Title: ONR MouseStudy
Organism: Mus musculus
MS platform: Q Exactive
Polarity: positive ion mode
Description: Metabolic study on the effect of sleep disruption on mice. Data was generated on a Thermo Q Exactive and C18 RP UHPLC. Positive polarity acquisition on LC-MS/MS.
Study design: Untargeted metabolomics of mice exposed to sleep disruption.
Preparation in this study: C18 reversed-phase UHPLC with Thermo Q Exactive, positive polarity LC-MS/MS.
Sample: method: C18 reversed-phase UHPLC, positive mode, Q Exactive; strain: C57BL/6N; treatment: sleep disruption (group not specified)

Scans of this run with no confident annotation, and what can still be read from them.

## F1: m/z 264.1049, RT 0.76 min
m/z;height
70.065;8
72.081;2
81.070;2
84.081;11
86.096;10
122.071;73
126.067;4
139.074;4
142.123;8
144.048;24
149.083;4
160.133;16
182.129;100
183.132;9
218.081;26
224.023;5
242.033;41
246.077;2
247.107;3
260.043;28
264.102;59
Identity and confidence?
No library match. No formula scored well. Small ions: 86.096 C5H12N+, 84.081 C5H10N+, 70.065 C4H8N+.

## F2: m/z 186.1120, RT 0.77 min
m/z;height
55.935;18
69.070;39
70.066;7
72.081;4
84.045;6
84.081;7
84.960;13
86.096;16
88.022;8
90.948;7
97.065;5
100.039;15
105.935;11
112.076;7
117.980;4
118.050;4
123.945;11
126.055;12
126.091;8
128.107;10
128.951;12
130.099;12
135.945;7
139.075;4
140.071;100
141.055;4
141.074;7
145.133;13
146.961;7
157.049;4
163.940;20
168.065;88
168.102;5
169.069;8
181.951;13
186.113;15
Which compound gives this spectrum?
Ion formula probably C9H16NO3+.

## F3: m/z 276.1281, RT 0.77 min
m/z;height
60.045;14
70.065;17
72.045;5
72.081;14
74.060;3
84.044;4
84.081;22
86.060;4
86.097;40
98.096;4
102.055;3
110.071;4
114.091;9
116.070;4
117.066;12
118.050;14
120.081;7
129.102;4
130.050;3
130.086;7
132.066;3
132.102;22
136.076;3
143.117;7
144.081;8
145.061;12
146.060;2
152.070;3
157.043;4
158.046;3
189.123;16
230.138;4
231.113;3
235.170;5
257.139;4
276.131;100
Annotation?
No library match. No formula scored well. Small ions: 132.066 C5H10NO3+, 130.050 C5H8NO3+, 120.081 C8H10N+, 118.050 C4H8NO3+, 116.070 C5H10NO2+, 102.055 C4H8NO2+, 98.096 C6H12N+, 86.097 C5H12N+, 86.060 C4H8NO+, 84.081 C5H10N+, 84.044 C4H6NO+, 74.060 C3H8NO+, 72.081 C4H10N+, 72.045 C3H6NO+, 70.065 C4H8N+, 60.045 C2H6NO+. Often a marker: 120.081 (phenylalanine immonium), 86.097 (leucine or isoleucine immonium), 84.081 (lysine or pipecolate immonium); isomers are possible.

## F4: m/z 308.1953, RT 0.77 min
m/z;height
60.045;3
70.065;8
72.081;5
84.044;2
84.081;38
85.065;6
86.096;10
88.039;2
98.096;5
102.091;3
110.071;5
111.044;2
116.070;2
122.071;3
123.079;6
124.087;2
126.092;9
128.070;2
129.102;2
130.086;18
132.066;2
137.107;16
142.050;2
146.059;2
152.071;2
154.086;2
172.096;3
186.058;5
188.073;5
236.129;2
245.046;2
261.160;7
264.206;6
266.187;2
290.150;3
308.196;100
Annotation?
Ion formula probably C16H26N3O3+. This scan alone may not settle the call. (p = 0.70).
Assigned peaks: 308.196 C16H26N3O3+ precursor; 266.187 C14H24N3O2+; 264.206 C15H26N3O+; 261.160 C15H21N2O2+; 236.129 C13H18NO3+; 172.096 C8H14NO3+; 154.086 C8H12NO2+; 152.071 C8H10NO2+; 146.059 C9H8NO+; 142.050 C6H8NO3+; 137.107 C8H13N2+; 132.066 C5H10NO3+; 130.086 C6H12NO2+; 129.102 C6H13N2O+; 128.070 C6H10NO2+; 126.092 C7H12NO+; 124.087 C6H10N3+; 123.079 C6H9N3+•; 122.071 C6H8N3+; 116.070 C5H10NO2+; 111.044 C6H7O2+; 110.071 C5H8N3+; 102.091 C5H12NO+; 98.096 C6H12N+; 88.039 C3H6NO2+; 86.096 C5H12N+; 85.065 C5H9O+; 84.081 C5H10N+; 84.044 C4H6NO+; 72.081 C4H10N+; 70.065 C4H8N+; 60.045 C2H6NO+

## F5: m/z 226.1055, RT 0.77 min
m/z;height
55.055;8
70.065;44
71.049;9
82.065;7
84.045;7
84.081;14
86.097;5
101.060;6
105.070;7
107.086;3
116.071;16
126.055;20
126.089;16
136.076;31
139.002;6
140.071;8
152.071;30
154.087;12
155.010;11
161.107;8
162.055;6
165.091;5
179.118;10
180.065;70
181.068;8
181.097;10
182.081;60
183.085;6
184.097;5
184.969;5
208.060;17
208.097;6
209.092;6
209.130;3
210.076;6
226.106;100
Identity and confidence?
Ion formula C11H16NO4+; adduct and structure open. This scan alone may not settle the call. (p = 0.91).
Assigned peaks: 226.106 C11H16NO4+ precursor; 210.076 C10H12NO4+; 208.097 C11H14NO3+; 184.097 C9H14NO3+; 182.081 C9H12NO3+; 180.065 C9H10NO3+; 165.091 C10H13O2+; 162.055 C9H8NO2+; 154.087 C8H12NO2+; 152.071 C8H10NO2+; 140.071 C7H10NO2+; 136.076 C8H10NO+; 126.055 C6H8NO2+; 116.071 C5H10NO2+; 107.086 C8H11+; 105.070 C8H9+; 101.060 C5H9O2+; 86.097 C5H12N+; 84.081 C5H10N+; 84.045 C4H6NO+; 82.065 C5H8N+; 71.049 C4H7O+; 70.065 C4H8N+; 55.055 C4H7+

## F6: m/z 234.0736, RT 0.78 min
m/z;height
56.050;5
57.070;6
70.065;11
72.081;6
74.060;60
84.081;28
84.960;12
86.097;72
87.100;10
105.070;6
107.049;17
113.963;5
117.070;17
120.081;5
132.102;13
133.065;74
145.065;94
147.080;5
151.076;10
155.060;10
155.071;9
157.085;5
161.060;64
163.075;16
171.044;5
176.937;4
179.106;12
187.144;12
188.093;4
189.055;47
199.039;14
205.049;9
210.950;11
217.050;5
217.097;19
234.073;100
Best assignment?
Likely formula C10H13NO4 ([M+Na]+, ion C10H13NNaO4+). Another ion of the same compound would help confirm this. (p = 0.75).
Assigned peaks: 234.073 C10H13NNaO4+ precursor; 163.075 C10H11O2+; 161.060 C10H9O2+; 157.085 C8H13O3+; 155.071 C8H11O3+; 151.076 C9H11O2+; 147.080 C10H11O+; 145.065 C10H9O+; 133.065 C9H9O+; 120.081 C8H10N+; 117.070 C9H9+; 107.049 C7H7O+; 105.070 C8H9+; 84.081 C5H10N+; 74.060 C3H8NO+; 72.081 C4H10N+; 70.065 C4H8N+; 57.070 C4H9+; 56.050 C3H6N+

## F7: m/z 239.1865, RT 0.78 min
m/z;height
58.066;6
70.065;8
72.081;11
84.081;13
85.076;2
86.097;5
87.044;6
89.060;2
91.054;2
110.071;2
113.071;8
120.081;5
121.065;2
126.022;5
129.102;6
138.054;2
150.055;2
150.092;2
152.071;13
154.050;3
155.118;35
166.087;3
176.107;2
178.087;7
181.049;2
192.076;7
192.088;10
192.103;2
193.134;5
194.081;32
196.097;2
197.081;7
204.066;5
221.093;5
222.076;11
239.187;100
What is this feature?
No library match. No formula scored well. Small ions: 150.092 C9H12NO+, 120.081 C8H10N+, 113.071 C5H9N2O+, 86.097 C5H12N+, 85.076 C4H9N2+, 84.081 C5H10N+, 72.081 C4H10N+, 70.065 C4H8N+, 58.066 C3H8N+. Often a marker: 86.097 (leucine or isoleucine immonium), 84.081 (lysine or pipecolate immonium), 70.065 (proline immonium); isomers are possible.

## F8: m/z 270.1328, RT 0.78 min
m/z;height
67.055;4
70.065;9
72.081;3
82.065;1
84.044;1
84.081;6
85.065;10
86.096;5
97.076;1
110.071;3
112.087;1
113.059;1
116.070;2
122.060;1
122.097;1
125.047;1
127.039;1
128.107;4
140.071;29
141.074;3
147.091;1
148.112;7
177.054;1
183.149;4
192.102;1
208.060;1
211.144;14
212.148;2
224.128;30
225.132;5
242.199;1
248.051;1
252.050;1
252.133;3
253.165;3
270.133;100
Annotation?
Ion formula probably C13H20NO5+. Another ion of the same compound would help confirm this. (p = 0.69).
Assigned peaks: 270.133 C13H20NO5+ precursor; 224.128 C12H18NO3+; 148.112 C10H14N+; 140.071 C7H10NO2+; 128.107 C7H14NO+; 127.039 C6H7O3+; 116.070 C5H10NO2+; 86.096 C5H12N+; 85.065 C5H9O+; 84.081 C5H10N+; 72.081 C4H10N+; 70.065 C4H8N+; 67.055 C5H7+

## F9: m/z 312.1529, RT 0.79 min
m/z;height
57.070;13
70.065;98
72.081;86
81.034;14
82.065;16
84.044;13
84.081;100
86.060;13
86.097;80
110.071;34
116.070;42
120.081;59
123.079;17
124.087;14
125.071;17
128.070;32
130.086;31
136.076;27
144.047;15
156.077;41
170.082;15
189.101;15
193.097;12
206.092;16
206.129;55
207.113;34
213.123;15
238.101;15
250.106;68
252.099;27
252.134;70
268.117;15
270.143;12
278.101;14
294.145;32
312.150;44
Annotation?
Likely formula C12H23N3O5 ([M+Na]+, ion C12H23N3NaO5+). Another ion of the same compound would help confirm this. (p = 0.83).
Assigned peaks: 312.150 C12H23N3NaO5+ precursor; 270.143 C10H21N3NaO4+; 268.117 C11H19NNaO5+; 252.134 C12H18N3O3+; 250.106 C11H17NNaO4+; 213.123 C10H17N2O3+; 207.113 C11H15N2O2+; 206.129 C11H16N3O+; 206.092 C10H12N3O2+; 193.097 C10H13N2O2+; 189.101 C11H13N2O+; 170.082 C8H12NO3+; 156.077 C6H10N3O2+; 136.076 C8H10NO+; 130.086 C6H12NO2+; 128.070 C6H10NO2+; 125.071 C6H9N2O+; 124.087 C6H10N3+; 123.079 C6H9N3+•; 120.081 C8H10N+; 116.070 C5H10NO2+; 110.071 C5H8N3+; 86.097 C5H12N+; 86.060 C4H8NO+; 84.081 C5H10N+; 84.044 C4H6NO+; 82.065 C5H8N+; 81.034 C5H5O+; 72.081 C4H10N+; 70.065 C4H8N+; 57.070 C4H9+

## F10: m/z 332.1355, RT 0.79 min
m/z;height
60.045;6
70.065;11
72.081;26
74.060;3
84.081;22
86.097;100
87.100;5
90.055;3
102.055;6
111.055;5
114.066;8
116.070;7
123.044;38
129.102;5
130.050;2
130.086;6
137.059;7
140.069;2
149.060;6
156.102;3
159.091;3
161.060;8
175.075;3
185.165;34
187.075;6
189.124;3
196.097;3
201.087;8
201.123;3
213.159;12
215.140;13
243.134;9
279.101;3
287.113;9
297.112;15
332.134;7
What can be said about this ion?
Ion formula probably C14H22NO8+. This scan alone may not settle the call. (p = 0.70).
Assigned peaks: 332.134 C14H22NO8+ precursor; 287.113 C13H19O7+; 187.075 C12H11O2+; 161.060 C10H9O2+; 149.060 C9H9O2+; 137.059 C8H9O2+; 123.044 C7H7O2+

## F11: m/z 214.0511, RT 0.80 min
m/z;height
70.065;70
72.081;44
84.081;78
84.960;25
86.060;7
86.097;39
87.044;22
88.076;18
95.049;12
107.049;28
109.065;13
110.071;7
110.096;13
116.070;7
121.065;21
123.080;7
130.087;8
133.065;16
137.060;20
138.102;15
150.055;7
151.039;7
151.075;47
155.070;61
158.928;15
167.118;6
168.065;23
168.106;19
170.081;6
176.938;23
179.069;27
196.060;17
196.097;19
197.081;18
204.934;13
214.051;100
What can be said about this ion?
Tentatively 3-(2-acetamidoethylsulfanyl)propanoic acid, CC(=O)NCCSCCC(=O)O (C7H13NO3S, [M+Na]+). Another ion of the same compound would help confirm this. (p = 0.65).
Assigned peaks: 214.051 C7H13NNaO3S+ precursor; 130.087 C6H12NO2+; 116.070 C5H10NO2+; 110.096 C7H12N+; 109.065 C7H9O+; 107.049 C7H7O+; 95.049 C6H7O+; 88.076 C4H10NO+; 87.044 C4H7O2+; 86.097 C5H12N+; 86.060 C4H8NO+; 84.081 C5H10N+; 72.081 C4H10N+; 70.065 C4H8N+

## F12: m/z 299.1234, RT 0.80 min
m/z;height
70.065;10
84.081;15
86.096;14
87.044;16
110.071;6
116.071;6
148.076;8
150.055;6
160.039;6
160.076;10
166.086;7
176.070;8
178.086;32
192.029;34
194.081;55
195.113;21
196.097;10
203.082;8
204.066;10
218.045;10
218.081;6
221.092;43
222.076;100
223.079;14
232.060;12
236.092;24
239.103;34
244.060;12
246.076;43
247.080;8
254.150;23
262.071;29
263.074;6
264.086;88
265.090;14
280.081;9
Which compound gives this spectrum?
Ion formula C13H19N2O6+; adduct and structure open. This scan alone may not settle the call. (p = 0.93).
Assigned peaks: 264.086 C13H14NO5+; 246.076 C13H12NO4+; 239.103 C11H15N2O4+; 236.092 C12H14NO4+; 232.060 C12H10NO4+; 222.076 C11H12NO4+; 221.092 C11H13N2O3+; 218.081 C12H12NO3+; 218.045 C11H8NO4+; 204.066 C11H10NO3+; 203.082 C11H11N2O2+; 196.097 C10H14NO3+; 195.113 C10H15N2O2+; 194.081 C10H12NO3+; 178.086 C10H12NO2+; 176.070 C10H10NO2+; 166.086 C9H12NO2+; 160.076 C10H10NO+; 160.039 C9H6NO2+; 150.055 C8H8NO2+; 148.076 C9H10NO+; 116.071 C5H10NO2+; 87.044 C4H7O2+; 86.096 C5H12N+; 84.081 C5H10N+; 70.065 C4H8N+

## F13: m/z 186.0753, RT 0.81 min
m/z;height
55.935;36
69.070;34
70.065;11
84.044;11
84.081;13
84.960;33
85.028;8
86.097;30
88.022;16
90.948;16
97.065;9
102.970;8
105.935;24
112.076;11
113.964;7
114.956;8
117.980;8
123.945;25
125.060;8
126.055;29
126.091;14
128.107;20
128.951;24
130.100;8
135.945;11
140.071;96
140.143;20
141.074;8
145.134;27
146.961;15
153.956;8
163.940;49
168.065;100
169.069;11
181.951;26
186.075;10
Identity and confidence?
Likely formula C8H11NO4 ([M+H]+, ion C8H12NO4+).

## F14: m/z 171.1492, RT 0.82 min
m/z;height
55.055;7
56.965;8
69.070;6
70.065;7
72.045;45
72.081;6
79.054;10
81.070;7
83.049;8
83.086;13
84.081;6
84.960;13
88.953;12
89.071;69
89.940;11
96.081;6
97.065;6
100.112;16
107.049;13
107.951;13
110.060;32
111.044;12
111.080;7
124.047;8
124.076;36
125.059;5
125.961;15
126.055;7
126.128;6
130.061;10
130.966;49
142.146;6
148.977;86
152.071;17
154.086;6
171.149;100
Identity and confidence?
Likely formula C9H18N2O ([M+H]+, ion C9H19N2O+). Some main peaks are unassigned, so the spectrum may be mixed.

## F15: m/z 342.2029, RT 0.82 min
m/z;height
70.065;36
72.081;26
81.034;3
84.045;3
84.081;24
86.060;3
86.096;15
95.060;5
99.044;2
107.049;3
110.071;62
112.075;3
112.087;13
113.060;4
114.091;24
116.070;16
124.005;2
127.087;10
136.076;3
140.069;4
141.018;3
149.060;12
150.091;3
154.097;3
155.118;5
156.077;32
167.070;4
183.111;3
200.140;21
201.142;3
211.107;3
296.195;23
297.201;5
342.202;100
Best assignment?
Likely formula C16H27N3O5 ([M+H]+, ion C16H28N3O5+). This scan alone may not settle the call. (p = 0.80).
Assigned peaks: 342.202 C16H28N3O5+ precursor; 296.195 C15H26N3O3+; 211.107 C10H15N2O3+; 200.140 C9H18N3O2+; 167.070 C9H11O3+; 156.077 C6H10N3O2+; 155.118 C8H15N2O+; 154.097 C7H12N3O+; 150.091 C9H12NO+; 149.060 C9H9O2+; 141.018 C6H5O4+; 136.076 C8H10NO+; 127.087 C6H11N2O+; 116.070 C5H10NO2+; 114.091 C6H12NO+; 113.060 C6H9O2+; 112.087 C5H10N3+; 110.071 C5H8N3+; 107.049 C7H7O+; 95.060 C5H7N2+; 86.096 C5H12N+; 86.060 C4H8NO+; 84.081 C5H10N+; 84.045 C4H6NO+; 81.034 C5H5O+; 72.081 C4H10N+; 70.065 C4H8N+
Candidates for C16H27N3O5 [M+H]+, with the chance of each: CCC(C)C(NC(=O)C1CC(O)CN1C(=O)C1CCCN1)C(=O)O (in silico): 6%; CC(C)CC(NC(=O)C1CC(O)CN1C(=O)C1CCCN1)C(=O)O (in silico): 4%; none of these: 90%

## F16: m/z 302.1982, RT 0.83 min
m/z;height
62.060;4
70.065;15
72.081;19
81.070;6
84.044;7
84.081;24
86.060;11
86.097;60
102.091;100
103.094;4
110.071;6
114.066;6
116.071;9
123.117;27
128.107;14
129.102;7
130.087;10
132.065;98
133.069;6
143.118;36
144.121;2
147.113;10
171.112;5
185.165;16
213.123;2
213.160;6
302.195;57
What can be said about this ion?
Ion formula probably C15H28NO5+. This scan alone may not settle the call. (p = 0.69).
Assigned peaks: 302.195 C15H28NO5+ precursor; 132.065 C5H10NO3+; 130.087 C6H12NO2+; 128.107 C7H14NO+; 123.117 C9H15+; 116.071 C5H10NO2+; 102.091 C5H12NO+; 86.097 C5H12N+; 86.060 C4H8NO+; 84.081 C5H10N+; 84.044 C4H6NO+; 81.070 C6H9+; 72.081 C4H10N+; 70.065 C4H8N+; 62.060 C2H8NO+
Candidates for C15H27NO5 [M+H]+, with the chance of each: CC1(C)CC(OC(=O)CCC(=O)O)CC(C)(C)N1CCO: 40%; CC1(C)CC(O)CC(C)(C)N1CCOC(=O)CCC(=O)O: 3%; none of these: 57%
